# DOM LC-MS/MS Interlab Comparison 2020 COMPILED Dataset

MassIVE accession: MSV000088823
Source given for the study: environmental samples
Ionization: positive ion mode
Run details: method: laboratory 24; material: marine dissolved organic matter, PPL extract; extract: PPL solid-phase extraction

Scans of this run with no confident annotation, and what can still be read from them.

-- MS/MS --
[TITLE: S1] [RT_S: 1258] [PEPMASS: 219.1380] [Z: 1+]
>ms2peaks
83.049 , 16 C5H7O+
95.049 , 35 C6H7O+
95.086 , 17 C7H11+
101.060 , 15 C5H9O2+
105.045 , 14
105.070 , 12 C8H9+
107.086 , 17 C8H11+
109.101 , 13 C8H13+
111.080 , 9 C7H11O+
119.086 , 13 C9H11+
121.065 , 8 C8H9O+ (C6H10O lost)
121.101 , 50 C9H13+ (C5H6O2 lost)
123.081 , 10 C8H11O+ (C6H8O lost)
123.117 , 11 C9H15+ (C5H4O2 lost)
131.085 , 11 C10H11+ (C4H8O2 lost)
133.101 , 9 C10H13+ (C4H6O2 lost)
135.081 , 14 C9H11O+ (C5H8O lost)
135.117 , 18 C10H15+ (C4H4O2 lost)
137.096 , 12 C9H13O+ (C5H6O lost)
141.001 , 62
145.101 , 26 C11H13+ (C3H6O2 lost)
149.096 , 13 C10H13O+ (C4H6O lost)
149.132 , 8 C11H17+ (C3H2O2 lost)
159.081 , 12 C11H11O+ (C3H8O lost)
159.117 , 49 C12H15+ (C2H4O2 lost)
163.075 , 10 C10H11O2+ (C4H8 lost)
163.112 , 27 C11H15O+ (C3H4O lost)
173.132 , 32 C13H17+ (CH2O2 lost)
175.149 , 10 C13H19+ (CO2 lost)
177.091 , 9 C11H13O2+ (C3H6 lost)
177.127 , 19 C12H17O+ (C2H2O lost)
201.127 , 19 C14H17O+ (H2O lost)
201.164 , 43
203.143 , 8
216.246 , 30
219.138 , 100 precursor
Ion formula C14H19O2+; adduct and structure open.

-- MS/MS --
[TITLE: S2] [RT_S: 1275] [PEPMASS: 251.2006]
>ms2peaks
59.049 , 34 C3H7O+
67.054 , 72 C5H7+
79.054 , 16 C6H7+
81.070 , 75 C6H9+
93.070 , 26 C7H9+
95.086 , 100 C7H11+
107.086 , 29 C8H11+
109.101 , 71 C8H13+
111.044 , 19 C6H7O2+
119.086 , 19 C9H11+
121.101 , 58 C9H13+
123.080 , 18 C8H11O+
123.117 , 35 C9H15+
131.086 , 26 C10H11+
133.101 , 23 C10H13+
135.117 , 63 C10H15+
137.096 , 27 C9H13O+
137.133 , 16 C10H17+
145.101 , 33
149.024 , 16
159.117 , 28
173.132 , 32 C13H17+ (C3H10O2 lost)
175.148 , 15 C13H19+ (C3H8O2 lost)
177.164 , 25 C13H21+ (C3H6O2 lost)
191.143 , 27 C13H19O+ (C3H8O lost)
191.179 , 23 C14H23+ (C2H4O2 lost)
195.102 , 15
195.174 , 17 C13H23O+ (C3H4O lost)
201.164 , 88 C15H21+ (CH6O2 lost)
217.071 , 21
219.139 , 33
219.175 , 36 C15H23O+ (CH4O lost)
223.169 , 14 C14H23O2+ (C2H4 lost)
233.154 , 15
233.190 , 18 C16H25O+ (H2O lost)
251.201 , 66 precursor
A weak lead: FA 15:3 methyl ester, C16H26O2, [M+H]+.

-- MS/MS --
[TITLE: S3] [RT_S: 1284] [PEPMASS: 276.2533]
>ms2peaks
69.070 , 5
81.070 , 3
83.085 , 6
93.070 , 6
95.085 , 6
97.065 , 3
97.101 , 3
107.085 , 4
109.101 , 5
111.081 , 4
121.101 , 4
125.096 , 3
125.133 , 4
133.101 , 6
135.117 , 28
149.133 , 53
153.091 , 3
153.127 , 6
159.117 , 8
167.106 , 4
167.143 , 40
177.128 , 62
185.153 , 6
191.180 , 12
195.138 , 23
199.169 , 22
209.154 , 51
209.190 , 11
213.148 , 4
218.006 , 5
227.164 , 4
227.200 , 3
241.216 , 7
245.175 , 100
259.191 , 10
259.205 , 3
Best ion formula, uncertain: C15H34NO3+. This ion alone may not settle the call. Much of the strong signal is not assigned to this ion.

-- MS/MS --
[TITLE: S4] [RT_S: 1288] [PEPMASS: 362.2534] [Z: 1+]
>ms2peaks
53.054 , 5
54.972 , 4
55.055 , 5 C4H7+
67.054 , 6 C5H7+
69.070 , 20 C5H9+
81.070 , 9 C6H9+
83.085 , 8 C6H11+
97.065 , 14 C6H9O+
111.080 , 52 C7H11O+
115.076 , 8 C6H11O2+
121.101 , 18 C9H13+
125.060 , 35 C7H9O2+
129.091 , 33 C7H13O2+
133.101 , 6 C10H13+
139.075 , 5 C8H11O2+
139.112 , 34 C9H15O+
143.070 , 100 C7H11O3+
143.107 , 14 C8H15O2+
157.086 , 24 C8H13O3+
161.081 , 27 C7H13O4+
171.138 , 19 C10H19O2+
175.097 , 90 C8H15O4+
189.113 , 14 C9H17O4+
201.130 , 5
203.128 , 18 C10H19O4+
217.144 , 35 C11H21O4+
221.136 , 8
221.154 , 8
253.180 , 8 C15H25O3+
263.201 , 12 C17H27O2+ (CH9NO4 lost)
281.175 , 11 C16H25O4+ (C2H11NO2 lost)
295.190 , 11 C17H27O4+ (CH9NO2 lost)
295.227 , 10
331.212 , 28 C17H31O6+ (CH5N lost)
343.788 , 5
C18H36NO6+; most likely C18H32O6 as [M+NH4]+. No structure assigned.

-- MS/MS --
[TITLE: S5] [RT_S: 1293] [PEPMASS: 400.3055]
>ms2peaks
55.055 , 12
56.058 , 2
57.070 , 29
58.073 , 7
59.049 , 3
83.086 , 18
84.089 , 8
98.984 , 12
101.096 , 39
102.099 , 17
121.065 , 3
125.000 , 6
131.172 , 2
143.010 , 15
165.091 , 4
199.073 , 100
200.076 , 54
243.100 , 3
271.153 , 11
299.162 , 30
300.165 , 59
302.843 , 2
C22H42NO5+; most likely C22H38O5 as [M+NH4]+. No structure assigned. Much of the strong signal is not assigned to this ion.

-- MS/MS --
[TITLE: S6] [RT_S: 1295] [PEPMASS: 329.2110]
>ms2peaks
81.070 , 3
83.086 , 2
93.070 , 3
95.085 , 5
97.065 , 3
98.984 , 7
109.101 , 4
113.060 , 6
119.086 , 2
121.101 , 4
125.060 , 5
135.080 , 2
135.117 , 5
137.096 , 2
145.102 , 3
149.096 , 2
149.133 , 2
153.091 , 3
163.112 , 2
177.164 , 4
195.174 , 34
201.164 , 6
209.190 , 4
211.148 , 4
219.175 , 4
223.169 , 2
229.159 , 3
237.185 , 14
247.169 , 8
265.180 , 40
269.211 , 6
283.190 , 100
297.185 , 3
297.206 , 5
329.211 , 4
Best ion formula, uncertain: C21H29O3+. Much of the strong signal is not assigned to this ion.

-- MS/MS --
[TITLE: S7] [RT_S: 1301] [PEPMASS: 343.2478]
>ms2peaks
62.055 , 6
69.070 , 6 C5H9+
81.070 , 10 C6H9+
90.920 , 6
95.085 , 27 C7H11+
105.034 , 42 C7H5O+
107.086 , 7 C8H11+
109.101 , 20 C8H13+
111.044 , 16 C6H7O2+
119.086 , 7 C9H11+
123.080 , 6 C8H11O+
123.117 , 9 C9H15+
123.969 , 5
132.866 , 7
137.097 , 6 C9H13O+
149.096 , 8 C10H13O+
163.075 , 100 C10H11O2+
170.815 , 6
213.261 , 6
215.179 , 8 C16H23+
216.195 , 5
233.191 , 10 C16H25O+
237.221 , 11 C16H29O+
261.185 , 7 C17H25O2+ (C2H10O3 lost)
265.216 , 35 C17H29O2+ (C2H6O3 lost)
267.275 , 7
275.201 , 13 C18H27O2+ (CH8O3 lost)
293.210 , 29
297.356 , 6
311.163 , 7
311.222 , 42 C18H31O4+ (CH4O lost)
325.215 , 8
C19H35O5+; most likely C19H34O5 as [M+H]+. No structure assigned.

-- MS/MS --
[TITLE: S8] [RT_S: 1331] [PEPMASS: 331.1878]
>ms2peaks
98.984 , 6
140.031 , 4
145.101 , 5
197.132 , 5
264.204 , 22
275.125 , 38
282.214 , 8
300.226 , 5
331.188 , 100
Neutral losses: C4H8 to 275.125. Low-mass fragments fit 145.101 C11H13+.

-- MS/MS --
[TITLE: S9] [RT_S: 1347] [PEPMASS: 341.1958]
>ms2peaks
100.895 , 21
109.101 , 23 C8H13+
133.101 , 27 C10H13+
141.970 , 18
142.819 , 21
152.969 , 19
161.133 , 19 C12H17+
175.147 , 18 C13H19+
182.164 , 19
216.980 , 84
291.231 , 26
295.191 , 100 C17H27O4+ (CH2O2 lost)
318.167 , 21
323.185 , 46 C18H27O5+ (H2O lost)
Best ion formula, uncertain: C18H29O6+.
Candidates for C18H28O6 [M+H]+, with the chance of each: COC1COC(=O)CC=CC(C)C(OC)COC(=O)CC=CC1C: 0.14 | other: 0.86

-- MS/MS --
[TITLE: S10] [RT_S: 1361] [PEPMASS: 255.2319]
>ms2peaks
57.070 , 29 C4H9+
65.019 , 19
69.070 , 42 C5H9+
71.086 , 26 C5H11+
81.070 , 32 C6H9+
83.086 , 52 C6H11+
93.070 , 27 C7H9+
95.086 , 42 C7H11+
97.101 , 38 C7H13+
107.086 , 42 C8H11+
109.101 , 44 C8H13+
111.081 , 26 C7H11O+
111.117 , 26 C8H15+
115.039 , 19
121.101 , 56 C9H13+
123.117 , 39 C9H15+
124.099 , 19
135.081 , 25
135.117 , 59 C10H15+
149.133 , 61
163.148 , 74
171.117 , 41
177.164 , 37 C13H21+ (C3H10O2 lost)
183.117 , 19
195.117 , 25
195.174 , 23 C13H23O+ (C3H8O lost)
205.159 , 36
205.195 , 92 C15H25+ (CH6O2 lost)
209.133 , 25
211.149 , 27
223.169 , 54
223.195 , 19
223.206 , 100 C15H27O+ (CH4O lost)
227.179 , 95
237.165 , 52
255.232 , 27 precursor
Probably FA 15:1 methyl ester, C16H30O2, as [M+H]+.

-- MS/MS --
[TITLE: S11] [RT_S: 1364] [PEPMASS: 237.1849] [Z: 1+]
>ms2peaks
57.070 , 2 C4H9+
95.086 , 6 C7H11+
95.987 , 2
107.049 , 7 C7H7O+
107.086 , 4 C8H11+
109.065 , 2 C7H9O+
109.101 , 5 C8H13+
121.101 , 3 C9H13+
122.012 , 2
123.117 , 3 C9H15+
128.005 , 2
135.117 , 2 C10H15+
143.857 , 2
144.074 , 2
149.060 , 3
149.133 , 2 C11H17+ (C4H8O2 lost)
160.069 , 3
163.148 , 5 C12H19+ (C3H6O2 lost)
165.014 , 2
171.146 , 2
177.164 , 3 C13H21+ (C2H4O2 lost)
185.924 , 2
205.159 , 2 C14H21O+ (CH4O lost)
215.197 , 3
215.210 , 11
237.185 , 100 precursor
Ion formula C15H25O2+; adduct and structure open.
Candidates for C15H24O2 [M+H]+, with the chance of each: COC(=O)C1(C)CCC2=CCCC(C)(C)C2C1: 0.09 | COC(=O)C1(C)CC=C(CCC=C(C)C)CC1: 0.08 | COC(=O)C1(C)CCC=C(CCC=C(C)C)C1: 0.06 | other: 0.77

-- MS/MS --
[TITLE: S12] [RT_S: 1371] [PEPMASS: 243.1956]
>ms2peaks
60.938 , 29
81.070 , 87 C6H9+
95.086 , 93 C7H11+
97.101 , 49 C7H13+
102.899 , 32
109.101 , 50 C8H13+
111.117 , 41 C8H15+
119.086 , 62 C9H11+
126.920 , 39
147.117 , 37 C11H15+ (C3H12O3 lost)
175.148 , 100 C13H19+ (CH8O3 lost)
183.175 , 70 C12H23O+ (C2H4O2 lost)
193.123 , 44
193.159 , 73 C13H21O+ (CH6O2 lost)
211.169 , 72 C13H23O2+ (CH4O lost)
225.164 , 52
229.180 , 59 C13H25O3+ (CH2 lost)
C14H27O3+; most likely C14H26O3 as [M+H]+. No structure assigned.

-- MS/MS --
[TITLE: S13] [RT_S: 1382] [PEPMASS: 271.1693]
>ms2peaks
57.070 , 5 C4H9+
57.919 , 3
61.996 , 3
69.070 , 8 C5H9+
71.086 , 6 C5H11+
81.070 , 10 C6H9+
83.086 , 6 C6H11+
85.065 , 7 C5H9O+
95.086 , 13 C7H11+
97.101 , 15 C7H13+
99.081 , 15 C6H11O+
107.086 , 5 C8H11+
109.101 , 16 C8H13+
111.117 , 9 C8H15+
121.102 , 5 C9H13+
123.117 , 16 C9H15+
125.096 , 3 C8H13O+
133.101 , 4 C10H13+
137.133 , 11 C10H17+
147.117 , 7 C11H15+
151.112 , 4 C10H15O+
154.801 , 3
161.133 , 6 C12H17+
175.148 , 4 C13H19+ (C5H4O2 lost)
179.180 , 6
193.195 , 14
203.179 , 23
211.205 , 16
217.963 , 10
221.190 , 18
239.201 , 14
243.958 , 3
257.211 , 58
271.170 , 100 precursor
Best ion formula, uncertain: C18H23O2+.

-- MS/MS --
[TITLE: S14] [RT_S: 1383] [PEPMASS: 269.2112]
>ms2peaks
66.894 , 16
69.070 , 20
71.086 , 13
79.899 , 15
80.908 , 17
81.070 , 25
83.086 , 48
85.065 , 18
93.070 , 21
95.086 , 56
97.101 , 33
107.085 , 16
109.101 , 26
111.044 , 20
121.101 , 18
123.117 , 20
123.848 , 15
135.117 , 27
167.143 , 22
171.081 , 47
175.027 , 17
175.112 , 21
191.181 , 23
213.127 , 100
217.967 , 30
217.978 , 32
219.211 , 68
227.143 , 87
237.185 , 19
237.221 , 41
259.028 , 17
Best ion formula, uncertain: C16H29O3+.

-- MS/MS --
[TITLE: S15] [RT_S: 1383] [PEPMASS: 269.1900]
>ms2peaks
55.054 , 5 C4H7+
57.070 , 7 C4H9+
61.898 , 3
69.070 , 7 C5H9+
81.070 , 6 C6H9+
83.085 , 11 C6H11+
89.898 , 4
93.070 , 5 C7H9+
95.085 , 13 C7H11+
97.101 , 6 C7H13+
109.101 , 12 C8H13+
111.117 , 7 C8H15+
121.101 , 11 C9H13+
123.117 , 9 C9H15+
135.117 , 11 C10H15+
141.128 , 4 C9H17O+
149.132 , 13 C11H17+
163.148 , 7 C12H19+
171.080 , 11 C12H11O+ (C7H14 lost)
191.180 , 5
213.128 , 22 C15H17O+ (C4H8 lost)
219.211 , 20
227.143 , 25 C16H19O+ (C3H6 lost)
237.185 , 10
237.222 , 13
251.201 , 7
259.248 , 5
269.190 , 100 precursor
Ion formula C19H25O+; adduct and structure open. This scan alone may not settle the call.

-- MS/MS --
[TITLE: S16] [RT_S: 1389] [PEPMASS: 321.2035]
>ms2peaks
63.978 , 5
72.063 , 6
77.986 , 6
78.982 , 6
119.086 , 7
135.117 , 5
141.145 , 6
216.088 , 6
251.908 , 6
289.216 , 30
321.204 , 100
Low-mass fragments fit 135.117 C10H15+, 119.086 C9H11+.
